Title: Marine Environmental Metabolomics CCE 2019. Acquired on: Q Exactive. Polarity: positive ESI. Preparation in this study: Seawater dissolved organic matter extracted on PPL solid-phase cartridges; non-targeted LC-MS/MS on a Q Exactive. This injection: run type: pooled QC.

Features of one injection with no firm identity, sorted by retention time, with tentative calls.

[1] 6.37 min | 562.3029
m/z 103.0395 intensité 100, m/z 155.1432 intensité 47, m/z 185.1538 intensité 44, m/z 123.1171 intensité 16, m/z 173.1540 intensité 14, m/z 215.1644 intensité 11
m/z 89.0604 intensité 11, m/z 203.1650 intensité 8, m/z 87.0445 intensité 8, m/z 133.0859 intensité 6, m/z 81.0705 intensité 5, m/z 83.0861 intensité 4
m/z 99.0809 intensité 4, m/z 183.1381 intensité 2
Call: Tentative formulas, best first: C30H44NO9+ (100% of fragment height). Assuming C30H44NO9+: main product ions: 215.1644 C12H23O3+, 203.1650 C11H23O3+, 185.1538 C11H21O2+, 173.1540 C10H21O2+, 155.1432 C10H19O+, 133.0859 C6H13O3+, 123.1171 C9H15+, 103.0395 C4H7O3+, 99.0809 C6H11O+, 89.0604 C4H9O2+, 87.0445 C4H7O2+, 83.0861 C6H11+, 81.0705 C6H9+.

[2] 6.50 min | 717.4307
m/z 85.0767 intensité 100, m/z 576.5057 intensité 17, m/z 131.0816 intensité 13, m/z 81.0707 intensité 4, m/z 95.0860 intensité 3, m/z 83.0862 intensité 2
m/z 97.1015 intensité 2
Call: By mass alone: 131.0816 C5H11N2O2+, 85.0767 C4H9N2+.

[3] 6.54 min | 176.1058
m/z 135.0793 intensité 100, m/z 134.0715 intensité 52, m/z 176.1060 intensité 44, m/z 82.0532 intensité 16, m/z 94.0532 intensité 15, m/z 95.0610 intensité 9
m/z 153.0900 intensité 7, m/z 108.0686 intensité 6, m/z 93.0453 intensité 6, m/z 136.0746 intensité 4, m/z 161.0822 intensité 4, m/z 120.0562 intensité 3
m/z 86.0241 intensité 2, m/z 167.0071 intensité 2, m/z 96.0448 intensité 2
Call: By mass alone: 134.0715 C7H8N3+.

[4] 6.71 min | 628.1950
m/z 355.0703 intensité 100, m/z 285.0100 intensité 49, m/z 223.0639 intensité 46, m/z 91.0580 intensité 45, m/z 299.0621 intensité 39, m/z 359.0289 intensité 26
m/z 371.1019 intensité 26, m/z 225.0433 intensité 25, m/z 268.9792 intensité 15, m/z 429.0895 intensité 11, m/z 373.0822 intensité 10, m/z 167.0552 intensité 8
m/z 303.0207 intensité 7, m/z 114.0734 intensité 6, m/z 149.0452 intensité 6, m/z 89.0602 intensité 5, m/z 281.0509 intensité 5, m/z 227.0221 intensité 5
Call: Likely siloxane background ion. Confidence 0.95.

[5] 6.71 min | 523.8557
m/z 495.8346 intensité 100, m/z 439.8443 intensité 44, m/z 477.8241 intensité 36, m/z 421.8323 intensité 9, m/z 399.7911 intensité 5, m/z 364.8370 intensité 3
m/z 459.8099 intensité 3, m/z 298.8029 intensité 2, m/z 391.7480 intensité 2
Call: Likely inorganic or metal-containing ion. Confidence 0.80.

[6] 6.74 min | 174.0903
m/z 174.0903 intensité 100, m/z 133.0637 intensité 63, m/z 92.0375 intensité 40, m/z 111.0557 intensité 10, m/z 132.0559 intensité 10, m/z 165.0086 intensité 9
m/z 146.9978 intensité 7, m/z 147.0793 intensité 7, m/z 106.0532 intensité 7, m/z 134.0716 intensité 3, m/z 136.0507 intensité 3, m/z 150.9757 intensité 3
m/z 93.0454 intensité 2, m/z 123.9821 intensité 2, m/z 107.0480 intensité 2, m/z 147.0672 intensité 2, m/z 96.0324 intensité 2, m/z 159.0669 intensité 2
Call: Neutral losses: HCN to 147.0793. By mass alone: 134.0716 C7H8N3+, 132.0559 C7H6N3+.

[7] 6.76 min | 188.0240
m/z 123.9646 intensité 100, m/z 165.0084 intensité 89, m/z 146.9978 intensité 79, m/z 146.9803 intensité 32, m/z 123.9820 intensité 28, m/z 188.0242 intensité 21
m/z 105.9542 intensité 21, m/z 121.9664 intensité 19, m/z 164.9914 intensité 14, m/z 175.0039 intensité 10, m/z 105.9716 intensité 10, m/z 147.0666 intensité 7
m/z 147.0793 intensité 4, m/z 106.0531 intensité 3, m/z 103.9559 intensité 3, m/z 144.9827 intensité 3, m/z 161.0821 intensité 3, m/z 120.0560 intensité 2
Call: Reads as iron adduct ion (FeC5H12N2O2+). Confidence 0.81.

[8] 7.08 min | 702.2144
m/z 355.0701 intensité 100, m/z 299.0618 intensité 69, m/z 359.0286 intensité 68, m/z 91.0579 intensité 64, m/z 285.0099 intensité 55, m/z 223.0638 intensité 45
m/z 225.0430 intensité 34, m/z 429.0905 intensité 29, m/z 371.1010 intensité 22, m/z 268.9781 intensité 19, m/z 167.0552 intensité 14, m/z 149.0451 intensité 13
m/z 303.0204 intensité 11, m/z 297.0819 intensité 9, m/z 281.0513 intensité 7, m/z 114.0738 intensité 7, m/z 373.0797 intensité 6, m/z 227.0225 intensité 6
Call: Likely siloxane background ion. Confidence 0.95.
